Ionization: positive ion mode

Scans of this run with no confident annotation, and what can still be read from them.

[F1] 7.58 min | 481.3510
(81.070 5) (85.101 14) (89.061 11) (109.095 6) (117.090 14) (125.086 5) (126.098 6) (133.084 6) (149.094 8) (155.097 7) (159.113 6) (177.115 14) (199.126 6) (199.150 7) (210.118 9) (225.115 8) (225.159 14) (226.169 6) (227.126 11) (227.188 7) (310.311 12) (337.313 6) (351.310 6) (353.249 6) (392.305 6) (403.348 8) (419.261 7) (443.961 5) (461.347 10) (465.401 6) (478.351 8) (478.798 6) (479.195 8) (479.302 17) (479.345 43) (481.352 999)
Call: Small ions: 117.090 C6H13O2+, 85.101 C6H13+. Formula: undetermined. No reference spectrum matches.

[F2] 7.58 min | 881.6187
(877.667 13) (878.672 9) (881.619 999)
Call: Tentative composition C44H90NaO15+. This ion alone may not settle the call.

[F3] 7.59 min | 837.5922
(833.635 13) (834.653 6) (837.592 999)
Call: Tentative composition C42H86NaO14+. This ion alone may not settle the call.

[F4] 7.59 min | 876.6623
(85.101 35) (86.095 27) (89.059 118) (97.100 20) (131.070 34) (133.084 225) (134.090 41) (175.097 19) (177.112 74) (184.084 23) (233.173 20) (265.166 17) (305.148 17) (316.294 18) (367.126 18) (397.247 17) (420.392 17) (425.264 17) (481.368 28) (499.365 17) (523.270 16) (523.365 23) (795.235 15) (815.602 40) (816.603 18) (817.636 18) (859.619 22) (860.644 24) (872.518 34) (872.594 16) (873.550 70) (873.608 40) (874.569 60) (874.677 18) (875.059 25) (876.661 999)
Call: Tentative composition C44H94NO15+. This scan alone may not settle the call.

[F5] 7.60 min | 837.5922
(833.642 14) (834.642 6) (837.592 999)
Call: Tentative composition C42H86NaO14+. This ion alone may not settle the call.

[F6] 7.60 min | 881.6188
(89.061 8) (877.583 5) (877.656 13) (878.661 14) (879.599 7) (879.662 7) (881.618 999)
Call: Tentative composition C44H90NaO15+. This ion alone may not settle the call.

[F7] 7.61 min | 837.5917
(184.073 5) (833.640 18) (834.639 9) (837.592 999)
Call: Tentative composition C42H86NaO14+. This ion alone may not settle the call.

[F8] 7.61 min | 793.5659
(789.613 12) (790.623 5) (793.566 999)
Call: Tentative composition C40H82NaO13+. This ion alone may not settle the call.

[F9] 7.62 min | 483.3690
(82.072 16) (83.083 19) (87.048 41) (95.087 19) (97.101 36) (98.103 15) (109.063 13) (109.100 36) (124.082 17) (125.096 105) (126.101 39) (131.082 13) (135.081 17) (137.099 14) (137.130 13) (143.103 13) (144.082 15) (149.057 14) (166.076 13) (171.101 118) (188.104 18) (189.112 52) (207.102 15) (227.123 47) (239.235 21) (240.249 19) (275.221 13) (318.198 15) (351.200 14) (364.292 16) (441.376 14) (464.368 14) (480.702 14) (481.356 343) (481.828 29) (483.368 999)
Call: Tentative composition C28H51O6+. This scan alone may not settle the call.

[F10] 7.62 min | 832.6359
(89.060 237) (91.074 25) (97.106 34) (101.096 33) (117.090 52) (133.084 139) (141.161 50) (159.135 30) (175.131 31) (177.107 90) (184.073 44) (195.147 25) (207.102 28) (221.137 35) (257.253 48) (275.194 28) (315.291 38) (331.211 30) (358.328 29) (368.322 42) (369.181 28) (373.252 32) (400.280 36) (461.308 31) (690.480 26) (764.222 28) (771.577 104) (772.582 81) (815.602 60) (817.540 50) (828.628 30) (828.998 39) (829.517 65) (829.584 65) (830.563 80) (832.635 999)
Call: Tentative composition C42H90NO14+. This scan alone may not settle the call.

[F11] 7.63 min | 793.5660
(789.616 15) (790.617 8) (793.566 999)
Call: Tentative composition C40H82NaO13+. This ion alone may not settle the call.

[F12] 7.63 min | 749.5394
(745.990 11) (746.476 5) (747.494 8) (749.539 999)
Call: Tentative composition C38H78NaO12+. This ion alone may not settle the call.

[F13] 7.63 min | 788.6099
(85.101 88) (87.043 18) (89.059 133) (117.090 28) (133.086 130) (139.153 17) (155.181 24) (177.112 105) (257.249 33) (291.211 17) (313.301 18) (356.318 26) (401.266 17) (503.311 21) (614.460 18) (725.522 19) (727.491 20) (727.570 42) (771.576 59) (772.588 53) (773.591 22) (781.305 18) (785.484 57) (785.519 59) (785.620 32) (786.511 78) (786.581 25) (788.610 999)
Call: Likely formula C40H82O13 ([M+NH4]+, ion C40H86NO13+).

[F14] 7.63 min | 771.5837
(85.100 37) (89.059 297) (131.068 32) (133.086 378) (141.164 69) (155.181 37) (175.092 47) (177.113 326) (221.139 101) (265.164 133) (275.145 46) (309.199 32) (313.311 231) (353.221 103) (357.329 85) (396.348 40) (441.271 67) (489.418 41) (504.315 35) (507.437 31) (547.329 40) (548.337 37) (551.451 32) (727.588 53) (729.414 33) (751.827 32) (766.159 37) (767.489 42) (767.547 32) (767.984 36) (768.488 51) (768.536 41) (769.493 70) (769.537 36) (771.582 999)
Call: Tentative composition C40H83O13+. This scan alone may not settle the call.

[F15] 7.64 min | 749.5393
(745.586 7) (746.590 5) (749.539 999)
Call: Tentative composition C38H78NaO12+. This ion alone may not settle the call.

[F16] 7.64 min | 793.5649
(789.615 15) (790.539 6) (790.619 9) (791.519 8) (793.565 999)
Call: Tentative composition C40H82NaO13+. This ion alone may not settle the call.
